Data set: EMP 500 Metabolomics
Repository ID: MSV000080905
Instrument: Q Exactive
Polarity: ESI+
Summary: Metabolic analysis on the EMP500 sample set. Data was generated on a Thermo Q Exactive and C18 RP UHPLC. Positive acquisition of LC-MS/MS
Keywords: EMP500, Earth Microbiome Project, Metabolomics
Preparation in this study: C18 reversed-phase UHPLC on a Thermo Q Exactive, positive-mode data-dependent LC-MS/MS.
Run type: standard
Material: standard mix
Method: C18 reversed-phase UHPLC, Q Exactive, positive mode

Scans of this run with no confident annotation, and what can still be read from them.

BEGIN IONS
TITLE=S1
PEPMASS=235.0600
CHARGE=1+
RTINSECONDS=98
57.0703 12
81.0337 53 C5H5O+
84.9597 15
103.0388 6 C4H7O3+
109.0284 100 C6H5O2+
121.0281 6 C7H5O2+
179.1066 11
189.0432 7
207.0540 14
230.8809 11
END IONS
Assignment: [M+H]+ of C12H10O5; a weak lead is Cirsiumaldehyde, O=Cc1ccc(COCc2ccc(C=O)o2)o1 or something close to it. Estimated probability 0.58.
Candidates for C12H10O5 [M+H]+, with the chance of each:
Cirsiumaldehyde, O=Cc1ccc(COCc2ccc(C=O)o2)o1, p=0.28
something else, p=0.72

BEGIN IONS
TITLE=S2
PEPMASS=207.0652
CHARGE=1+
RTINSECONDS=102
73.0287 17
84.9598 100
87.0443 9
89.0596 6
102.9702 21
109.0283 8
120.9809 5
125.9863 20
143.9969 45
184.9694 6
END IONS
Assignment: The ion is C11H11O4+. This scan alone may not settle the call. Much of the strong signal is not assigned to this ion.

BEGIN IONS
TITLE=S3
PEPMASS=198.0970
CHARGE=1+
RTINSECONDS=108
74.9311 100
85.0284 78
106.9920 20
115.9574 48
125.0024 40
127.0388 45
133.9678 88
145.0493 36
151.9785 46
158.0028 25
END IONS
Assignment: Likely formula C6H12O6 ([M+NH4]+, ion C6H16NO6+). Much of the strong signal is not assigned to this ion.

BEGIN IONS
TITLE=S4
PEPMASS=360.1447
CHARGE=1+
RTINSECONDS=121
80.9479 24
163.0752 27 C10H11O2+
192.8777 6
212.0702 8 C13H10NO2+
284.1296 10 C17H18NO3+
296.0909 100 C17H14NO4+
296.6750 6
314.8746 6
328.1193 8 C18H18NO5+
360.1462 57 precursor
END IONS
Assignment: Likely formula C19H21NO6 ([M+H]+, ion C19H22NO6+). This scan alone may not settle the call. Estimated probability 0.71.
Candidates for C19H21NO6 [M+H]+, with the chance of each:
COCCCN1C(=O)C(=Cc2ccc3c(c2)OCO3)C(C(=O)OC)=C1C, p=0.35
COC(=O)C1=C(C)NC(C)=C(C(=O)OC)C1c1ccc(C(=O)OC)cc1, p=0.22
something else, p=0.43

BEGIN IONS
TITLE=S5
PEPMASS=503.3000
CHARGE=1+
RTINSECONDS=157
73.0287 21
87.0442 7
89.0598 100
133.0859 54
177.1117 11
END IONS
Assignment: Candidate ion formulas, none certain: C29H43O7+, score 0.47. Low-mass fragments fit 89.0598 C4H9O2+, 87.0442 C4H7O2+, 73.0287 C3H5O2+.

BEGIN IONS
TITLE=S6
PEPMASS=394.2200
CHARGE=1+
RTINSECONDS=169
80.9481 50
82.9452 15
82.9795 9
86.1006 9
87.0442 49 C4H7O2+
135.0807 45 C9H11O+
150.0271 11
209.1174 100 C12H17O3+ (piece *C(C)(C)c1ccc(OCC(O)CO)cc1)
394.2141 86
END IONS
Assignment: Likely Bisphenol A bis(2,3-dihydroxypropyl) ether, CC(C)(c1ccc(OCC(O)CO)cc1)c1ccc(OCC(O)CO)cc1 (C21H28O6, [M+NH4]+). Estimated probability 0.79.
Candidates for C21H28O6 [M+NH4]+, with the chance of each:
Bisphenol A bis(2,3-dihydroxypropyl) ether, CC(C)(c1ccc(OCC(O)CO)cc1)c1ccc(OCC(O)CO)cc1, p=0.79
something else, p=0.21

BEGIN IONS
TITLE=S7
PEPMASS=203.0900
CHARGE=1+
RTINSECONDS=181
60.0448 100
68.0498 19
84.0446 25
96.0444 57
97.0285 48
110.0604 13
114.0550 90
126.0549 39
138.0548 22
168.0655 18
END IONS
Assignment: Low-mass fragments fit 84.0446 C4H6NO+, 68.0498 C4H6N+, 60.0448 C2H6NO+.

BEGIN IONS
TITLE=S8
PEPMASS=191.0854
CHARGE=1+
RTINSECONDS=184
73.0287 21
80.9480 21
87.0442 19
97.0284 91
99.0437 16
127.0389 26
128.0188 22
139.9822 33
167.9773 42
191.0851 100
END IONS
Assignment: Best ion formula, uncertain: C15H11+. Possibly formed in the source. Much of the strong signal is not assigned to this ion.

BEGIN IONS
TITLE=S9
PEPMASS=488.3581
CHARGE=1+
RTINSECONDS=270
57.0704 8 C4H9+
73.0287 100 C3H5O2+
80.9479 12
87.0441 8 C4H7O2+
89.0597 75
90.0631 4
133.0860 38
165.0907 3
177.1122 8
359.2063 4
END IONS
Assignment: [M+NH4]+ of C26H46O7; best candidate, uncertain: CC(C)(C)CC(C)(C)c1ccc(OCCOCCOCCOCCOCCOCCO)cc1. Estimated probability 0.58.
Candidates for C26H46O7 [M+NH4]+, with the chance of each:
CC(C)(C)CC(C)(C)c1ccc(OCCOCCOCCOCCOCCOCCO)cc1, p=0.58
something else, p=0.42

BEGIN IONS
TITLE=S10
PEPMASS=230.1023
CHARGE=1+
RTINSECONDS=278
98.0602 7 C5H8NO+
99.0440 8 C5H7O2+
104.0704 31 C4H10NO2+
121.9726 7
126.0548 7 C6H8NO2+
148.0869 34
165.9623 8
189.1132 21
212.0918 21 C10H14NO4+
230.1031 100 precursor
END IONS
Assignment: The ion is C10H16NO5+. Estimated probability 0.99.

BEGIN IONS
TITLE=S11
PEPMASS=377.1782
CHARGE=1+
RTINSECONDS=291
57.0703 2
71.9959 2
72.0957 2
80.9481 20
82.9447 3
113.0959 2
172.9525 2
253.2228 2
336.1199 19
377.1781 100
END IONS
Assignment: The ion is C15H30NaO9+. This ion alone may not settle the call.

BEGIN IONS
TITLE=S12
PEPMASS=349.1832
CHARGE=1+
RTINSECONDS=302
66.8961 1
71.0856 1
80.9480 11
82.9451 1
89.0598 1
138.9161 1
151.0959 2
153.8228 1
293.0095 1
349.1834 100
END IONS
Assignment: Best ion formula, uncertain: C14H30NaO8+. This ion alone may not settle the call.

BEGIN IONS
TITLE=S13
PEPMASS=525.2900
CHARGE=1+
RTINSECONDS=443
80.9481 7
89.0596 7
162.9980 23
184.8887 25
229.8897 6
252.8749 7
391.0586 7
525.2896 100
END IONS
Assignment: Best ion formula, uncertain: C22H46NaO12+. This ion alone may not settle the call.

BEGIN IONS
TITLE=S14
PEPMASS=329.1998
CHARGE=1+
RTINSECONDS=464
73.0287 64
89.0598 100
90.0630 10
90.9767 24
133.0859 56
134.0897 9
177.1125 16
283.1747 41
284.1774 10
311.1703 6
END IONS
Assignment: [M+NH4]+ of C13H26O8; best candidate, uncertain: O=COCCOCCOCCOCCOCCOCCO. What was isolated is the M+1 isotope of that ion. Estimated probability 0.57.

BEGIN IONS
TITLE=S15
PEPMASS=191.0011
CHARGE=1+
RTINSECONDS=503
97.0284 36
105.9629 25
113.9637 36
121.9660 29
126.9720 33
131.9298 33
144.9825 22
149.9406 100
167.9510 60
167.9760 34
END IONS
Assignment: Reads as inorganic or metal-containing ion. This scan alone may not settle the call. Estimated probability 0.78.

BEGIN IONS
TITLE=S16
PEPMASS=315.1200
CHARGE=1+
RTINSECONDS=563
105.0334 23 C7H5O+
149.0598 100 C9H9O2+
150.0631 4
268.0958 18
286.1068 4
END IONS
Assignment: [M+H]+ of C18H18O5; best candidate, uncertain: Diethylene glycol dibenzoate, O=C(OCCOCCOC(=O)c1ccccc1)c1ccccc1. This scan alone may not settle the call. Estimated probability 0.52.
Candidates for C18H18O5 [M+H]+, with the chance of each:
Diethylene glycol dibenzoate, O=C(OCCOCCOC(=O)c1ccccc1)c1ccccc1, p=0.52
something else, p=0.48
